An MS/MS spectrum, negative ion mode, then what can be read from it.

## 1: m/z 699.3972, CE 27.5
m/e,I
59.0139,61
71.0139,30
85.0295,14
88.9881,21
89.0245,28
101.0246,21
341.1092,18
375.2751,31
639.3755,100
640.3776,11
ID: Best ion formula, uncertain: C36H59O13-.
Peak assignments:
- 59.0139 = C2H3O2-
- 71.0139 = C3H3O2-
- 85.0295 = C4H5O2-
- 88.9881 = C2HO4-
- 89.0245 = C3H5O3-
- 101.0246 = C4H5O3-
- 341.1092 = C12H21O11-
- 375.2751 = C20H39O6-
- 639.3755 = C34H55O11- (C2H4O2 lost)

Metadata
Study organism: Stachyurus yunnanensis
Mass spectrometer: Q Exactive
Project: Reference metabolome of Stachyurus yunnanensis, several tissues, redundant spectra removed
